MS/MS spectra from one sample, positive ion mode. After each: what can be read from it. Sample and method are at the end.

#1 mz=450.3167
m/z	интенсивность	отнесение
119.0838	7	C9H11+
121.0994	8	C9H13+
133.0993	9	C10H13+
135.1151	9	C10H15+
145.0993	7	C11H13+
147.1145	11
149.1302	12
158.0789	21	C7H12NO3+
159.1145	11
161.1303	17	C12H17+
163.1093	8
175.1458	18	C13H19+
177.1247	14
187.1448	9
189.1612	11	C14H21+
201.1613	32	C15H21+
211.1447	9
213.1607	10
215.1767	26	C16H23+
238.1405	9	C13H20NO3+
252.1562	8	C14H22NO3+ (loss of C12H22O2)
254.1987	8
321.2538	33	C24H33+ (loss of C2H11NO5)
322.2567	7
339.2647	58	C24H35O+ (loss of C2H9NO4)
340.2674	14
414.2965	100	C26H40NO3+ (loss of 2 H2O)
415.2990	23
Call: Tentatively Glycoursodeoxycholic acid, CC(CCC(=O)NCC(=O)O)C1CCC2C3C(O)CC4CC(O)CCC4(C)C3CCC12C (C26H43NO5, [M+H]+). Likely class: Steroids and steroid derivatives. Confidence 0.68. It comes off at 7.0 min.
Chance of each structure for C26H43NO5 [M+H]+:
  Glycoursodeoxycholic acid, CC(CCC(=O)NCC(=O)O)C1CCC2C3C(O)CC4CC(O)CCC4(C)C3CCC12C (0.68)
  glycodeoxycholic acid, CC(CCC(=O)NCC(=O)O)C1CCC2C3CCC4CC(O)CCC4(C)C3CC(O)C12C (0.03)
  none of these (0.29)

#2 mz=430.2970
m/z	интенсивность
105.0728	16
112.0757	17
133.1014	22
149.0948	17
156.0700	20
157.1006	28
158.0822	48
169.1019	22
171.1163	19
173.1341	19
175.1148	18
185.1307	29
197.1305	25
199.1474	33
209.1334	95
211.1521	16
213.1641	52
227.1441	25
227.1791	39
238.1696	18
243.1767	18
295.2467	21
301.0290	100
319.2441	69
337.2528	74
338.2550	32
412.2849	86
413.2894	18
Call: Ion formula probably C26H40NO4+. It comes off at 6.2 min.

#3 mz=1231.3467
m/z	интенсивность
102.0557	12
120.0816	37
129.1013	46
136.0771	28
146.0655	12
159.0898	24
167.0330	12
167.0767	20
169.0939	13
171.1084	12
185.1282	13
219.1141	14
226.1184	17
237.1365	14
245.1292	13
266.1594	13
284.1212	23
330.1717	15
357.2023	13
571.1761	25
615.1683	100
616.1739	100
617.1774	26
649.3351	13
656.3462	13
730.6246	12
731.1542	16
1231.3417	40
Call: By mass alone: 102.0557 C4H8NO2+. Formula: undetermined. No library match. It comes off at 7.2 min.

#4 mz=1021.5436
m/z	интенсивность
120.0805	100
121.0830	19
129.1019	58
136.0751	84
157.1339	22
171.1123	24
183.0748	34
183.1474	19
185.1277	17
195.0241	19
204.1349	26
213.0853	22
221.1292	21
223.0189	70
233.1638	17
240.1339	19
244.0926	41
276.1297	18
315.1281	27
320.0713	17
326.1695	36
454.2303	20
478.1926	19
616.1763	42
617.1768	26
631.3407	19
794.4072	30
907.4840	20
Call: By mass alone: 157.1339 C8H17N2O+. Formula: undetermined. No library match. It comes off at 7.3 min.

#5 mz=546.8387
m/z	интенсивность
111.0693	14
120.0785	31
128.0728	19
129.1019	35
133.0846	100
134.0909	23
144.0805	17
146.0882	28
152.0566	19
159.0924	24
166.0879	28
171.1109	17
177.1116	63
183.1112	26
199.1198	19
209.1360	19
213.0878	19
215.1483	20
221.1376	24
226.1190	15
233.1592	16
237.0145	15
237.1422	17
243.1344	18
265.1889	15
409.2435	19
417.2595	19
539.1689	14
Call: By mass alone: 144.0805 C10H10N+. Formula: undetermined. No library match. It comes off at 4.9 min.

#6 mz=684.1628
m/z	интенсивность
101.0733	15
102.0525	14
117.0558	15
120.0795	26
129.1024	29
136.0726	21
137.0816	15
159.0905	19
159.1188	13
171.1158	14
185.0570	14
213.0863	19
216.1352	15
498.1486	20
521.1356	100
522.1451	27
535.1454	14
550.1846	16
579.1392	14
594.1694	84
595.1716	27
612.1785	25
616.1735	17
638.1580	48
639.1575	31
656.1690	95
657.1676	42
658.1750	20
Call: Neutral losses: CO to 656.1690, CH2O2 to 638.1580. By mass alone: 171.1158 C13H15+, 159.0905 C10H11N2+. Often a marker: 159.0905 (tryptophan immonium); isomers are possible. Formula: undetermined. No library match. It comes off at 7.4 min.

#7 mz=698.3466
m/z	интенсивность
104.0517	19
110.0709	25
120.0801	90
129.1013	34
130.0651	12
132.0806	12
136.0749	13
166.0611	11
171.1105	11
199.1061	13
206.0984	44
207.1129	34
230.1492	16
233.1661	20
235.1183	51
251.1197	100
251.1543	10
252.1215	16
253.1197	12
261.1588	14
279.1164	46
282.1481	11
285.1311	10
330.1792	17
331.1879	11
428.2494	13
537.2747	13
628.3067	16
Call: By mass alone: 132.0806 C9H10N+, 130.0651 C9H8N+. Formula: undetermined. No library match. It comes off at 5.8 min.

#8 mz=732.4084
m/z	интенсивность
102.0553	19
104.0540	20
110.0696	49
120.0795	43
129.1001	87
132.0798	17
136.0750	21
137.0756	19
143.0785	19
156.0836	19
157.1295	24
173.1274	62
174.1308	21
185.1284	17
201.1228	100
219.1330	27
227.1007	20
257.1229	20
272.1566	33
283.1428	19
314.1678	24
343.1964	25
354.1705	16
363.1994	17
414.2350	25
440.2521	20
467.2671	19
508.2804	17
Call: By mass alone: 132.0798 C9H10N+, 102.0553 C4H8NO2+. Formula: undetermined. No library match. It comes off at 5.8 min.

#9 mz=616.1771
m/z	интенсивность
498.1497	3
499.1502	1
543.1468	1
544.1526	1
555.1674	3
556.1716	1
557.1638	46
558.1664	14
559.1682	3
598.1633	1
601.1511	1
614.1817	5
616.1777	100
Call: Ranked ion formulas (unconfirmed): C28H30N3O13+ (90% of fragment height). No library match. It comes off at 7.3 min.

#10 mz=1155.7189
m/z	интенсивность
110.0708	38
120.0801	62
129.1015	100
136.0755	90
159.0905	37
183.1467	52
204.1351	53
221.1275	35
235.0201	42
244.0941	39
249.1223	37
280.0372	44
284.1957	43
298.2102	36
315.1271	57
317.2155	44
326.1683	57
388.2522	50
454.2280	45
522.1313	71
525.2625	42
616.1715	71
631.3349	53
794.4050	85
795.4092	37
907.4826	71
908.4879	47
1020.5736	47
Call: By mass alone: 159.0905 C10H11N2+. Often a marker: 159.0905 (tryptophan immonium); isomers are possible. Formula: undetermined. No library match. It comes off at 7.2 min.

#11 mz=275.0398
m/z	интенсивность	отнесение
122.9997	5	C7H4Cl+ (loss of C9H9Cl)
124.0053	2
124.9981	2
126.0054	1
127.0559	1
128.0623	5
129.0697	12	C10H9+ (loss of C6H4Cl2)
132.9598	2
134.9556	1
152.0388	1
155.0602	2
158.9764	100	C7H5Cl2+ (loss of C9H8)
159.1185	2
159.9794	11
160.9734	50
161.0189	2
161.9762	3
162.0241	1
171.1154	2
187.1440	2
188.1059	1
197.1321	1
203.0924	1
204.0934	3
205.1026	2
240.0706	2
244.1336	2
253.1347	1
Call: Ion formula probably C16H13Cl2+. Confidence 0.65. It comes off at 6.2 min.

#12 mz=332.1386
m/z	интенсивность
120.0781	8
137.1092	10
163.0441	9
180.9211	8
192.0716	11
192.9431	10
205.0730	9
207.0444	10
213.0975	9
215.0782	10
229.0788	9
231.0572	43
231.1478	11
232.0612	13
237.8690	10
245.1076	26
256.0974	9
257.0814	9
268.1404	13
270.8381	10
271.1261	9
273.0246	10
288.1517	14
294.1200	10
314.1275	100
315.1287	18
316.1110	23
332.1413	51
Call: Neutral losses: H2O to 314.1275. Formula: undetermined. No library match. It comes off at 4.6 min.

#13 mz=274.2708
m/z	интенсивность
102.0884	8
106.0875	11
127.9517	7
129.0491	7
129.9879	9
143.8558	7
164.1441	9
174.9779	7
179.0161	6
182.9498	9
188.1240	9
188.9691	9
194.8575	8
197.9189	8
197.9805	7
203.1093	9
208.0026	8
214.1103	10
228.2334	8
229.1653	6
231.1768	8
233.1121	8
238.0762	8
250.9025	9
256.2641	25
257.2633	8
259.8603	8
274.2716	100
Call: Composition C16H36NO2+; not identified further. This scan alone may not settle the call. It comes off at 7.0 min.

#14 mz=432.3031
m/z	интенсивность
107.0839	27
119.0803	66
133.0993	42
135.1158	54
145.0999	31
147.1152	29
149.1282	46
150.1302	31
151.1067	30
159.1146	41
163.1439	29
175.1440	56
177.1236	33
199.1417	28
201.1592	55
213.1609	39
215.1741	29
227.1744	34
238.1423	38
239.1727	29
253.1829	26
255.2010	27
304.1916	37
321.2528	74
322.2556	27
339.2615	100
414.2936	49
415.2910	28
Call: Neutral losses: H2O to 414.2936. By mass alone: 135.1158 C10H15+, 119.0803 C4H11N2O2+. Ranked ion formulas (unconfirmed): C21H42N3O6+ (91% of fragment height). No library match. It comes off at 7.0 min.

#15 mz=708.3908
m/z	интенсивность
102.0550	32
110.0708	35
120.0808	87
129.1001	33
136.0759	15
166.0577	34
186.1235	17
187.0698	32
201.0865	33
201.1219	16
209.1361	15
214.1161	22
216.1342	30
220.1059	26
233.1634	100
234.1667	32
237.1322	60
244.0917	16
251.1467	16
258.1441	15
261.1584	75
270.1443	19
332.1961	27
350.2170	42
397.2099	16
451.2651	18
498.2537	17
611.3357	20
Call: By mass alone: 136.0759 C8H10NO+, 102.0550 C4H8NO2+. Often a marker: 136.0759 (tyrosine immonium); isomers are possible. Formula: undetermined. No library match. It comes off at 4.8 min.

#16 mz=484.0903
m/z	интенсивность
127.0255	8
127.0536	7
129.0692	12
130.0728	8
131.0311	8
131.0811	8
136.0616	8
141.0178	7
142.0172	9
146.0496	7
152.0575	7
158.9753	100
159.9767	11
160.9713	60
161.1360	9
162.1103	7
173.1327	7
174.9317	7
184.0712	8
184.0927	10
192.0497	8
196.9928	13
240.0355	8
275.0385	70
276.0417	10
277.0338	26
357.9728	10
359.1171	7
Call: By mass alone: 129.0692 C10H9+, 127.0536 C10H7+. Formula: undetermined. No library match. It comes off at 7.1 min.

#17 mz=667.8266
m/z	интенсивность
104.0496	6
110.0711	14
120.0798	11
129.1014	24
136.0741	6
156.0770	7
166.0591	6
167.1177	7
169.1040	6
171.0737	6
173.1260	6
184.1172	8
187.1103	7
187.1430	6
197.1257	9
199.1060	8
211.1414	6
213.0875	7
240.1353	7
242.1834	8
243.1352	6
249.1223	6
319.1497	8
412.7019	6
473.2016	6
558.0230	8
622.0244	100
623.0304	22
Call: By mass alone: 104.0496 C7H6N+. Formula: undetermined. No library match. It comes off at 4.6 min.

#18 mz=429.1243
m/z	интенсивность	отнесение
94.0648	4
110.0806	3
111.0914	6	C6H11N2+
119.0841	5	C9H11+
136.0588	2
209.0188	3
213.9399	2
218.0211	4
227.0820	5
236.0293	3
237.0132	3
253.0251	3
281.0157	5	C9H5F4N2O4+ (loss of C8H14F2)
296.0825	3
301.0283	100
302.0323	12
303.0248	3
310.0861	3
328.1001	2
336.8488	2
356.1209	2
393.1015	5	C17H15F6N2O2+ (loss of 2 H2O)
394.1115	3
410.9370	2
411.1116	13	C17H17F6N2O3+ (loss of H2O)
412.1196	10
413.1196	2
427.1103	3
Call: Likely formula C17H18F6N2O4 ([M+H]+, ion C17H19F6N2O4+). Likely class: Benzene and substituted derivatives. Confidence 0.74. It comes off at 6.1 min.
Chance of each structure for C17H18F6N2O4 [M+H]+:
  O=C(NCC1(O)C=CNCC1)c1cc(OCC(F)(F)F)ccc1OCC(F)(F)F (in silico) (0.07)
  O=C(NC1CCCCC1=NO)c1cc(OCC(F)(F)F)ccc1OCC(F)(F)F (in silico) (0.05)
  O=C(NCC1CCCC=[N+]1[O-])c1cc(OCC(F)(F)F)ccc1OCC(F)(F)F (in silico) (0.05)
  none of these (0.83)

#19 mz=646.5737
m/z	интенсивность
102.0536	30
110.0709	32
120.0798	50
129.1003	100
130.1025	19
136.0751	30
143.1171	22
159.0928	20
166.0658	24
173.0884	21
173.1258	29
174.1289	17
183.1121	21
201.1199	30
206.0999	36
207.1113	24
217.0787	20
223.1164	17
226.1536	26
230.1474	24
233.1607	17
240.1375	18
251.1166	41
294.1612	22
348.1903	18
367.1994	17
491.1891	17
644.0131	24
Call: By mass alone: 102.0536 C4H8NO2+. Formula: undetermined. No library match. It comes off at 4.6 min.

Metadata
Species: Homo sapiens
Instrument: maXis
Material: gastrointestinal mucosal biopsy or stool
Method: aqueous extract, maXis
Dataset: Human dataset
Keywords: Human, Gastrointestinal tract
